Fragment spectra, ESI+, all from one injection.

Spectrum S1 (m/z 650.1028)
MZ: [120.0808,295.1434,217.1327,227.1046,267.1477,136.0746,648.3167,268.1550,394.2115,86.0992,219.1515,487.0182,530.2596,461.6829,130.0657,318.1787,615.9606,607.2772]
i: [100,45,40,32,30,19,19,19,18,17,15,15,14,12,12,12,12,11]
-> Small ions: 130.0657 C9H8N+, 120.0808 C8H10N+. Possible markers: 120.0808 (phenylalanine immonium). Retention 2.9 min.

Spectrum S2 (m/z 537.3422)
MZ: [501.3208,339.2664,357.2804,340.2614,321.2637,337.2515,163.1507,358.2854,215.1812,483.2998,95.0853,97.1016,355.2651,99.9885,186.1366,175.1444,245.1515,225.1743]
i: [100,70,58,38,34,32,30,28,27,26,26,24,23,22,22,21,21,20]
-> The ion is C30H49O8+. Retention 4.7 min.

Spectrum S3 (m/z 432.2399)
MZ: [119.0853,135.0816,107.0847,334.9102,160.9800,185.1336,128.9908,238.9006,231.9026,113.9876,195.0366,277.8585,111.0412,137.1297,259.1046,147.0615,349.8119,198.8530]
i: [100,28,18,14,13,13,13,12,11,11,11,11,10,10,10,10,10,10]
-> Small ions: 119.0853 C9H11+, 107.0847 C8H11+. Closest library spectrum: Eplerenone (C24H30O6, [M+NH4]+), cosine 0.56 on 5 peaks; too weak to name it. Retention 5.6 min.

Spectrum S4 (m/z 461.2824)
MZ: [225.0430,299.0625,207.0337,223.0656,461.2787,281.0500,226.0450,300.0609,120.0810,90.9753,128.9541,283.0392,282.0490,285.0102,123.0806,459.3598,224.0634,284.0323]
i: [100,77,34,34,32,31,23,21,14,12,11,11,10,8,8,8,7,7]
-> Small ions: 123.0806 C8H11O+, 120.0810 C8H10N+. Retention 6.9 min.

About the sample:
Sample origin: Bifidobacterium breve
Acquired on: maXis
Preparation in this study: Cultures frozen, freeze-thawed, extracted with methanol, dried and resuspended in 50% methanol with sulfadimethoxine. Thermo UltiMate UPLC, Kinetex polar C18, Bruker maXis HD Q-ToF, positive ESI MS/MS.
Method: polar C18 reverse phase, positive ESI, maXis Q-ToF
Medium: fecal culture medium with bile salts
Extract: methanol
Time: 72 h anaerobic incubation
Material: bacterial culture
Strain: Bifidobacterium breve EX336960VC19
Project: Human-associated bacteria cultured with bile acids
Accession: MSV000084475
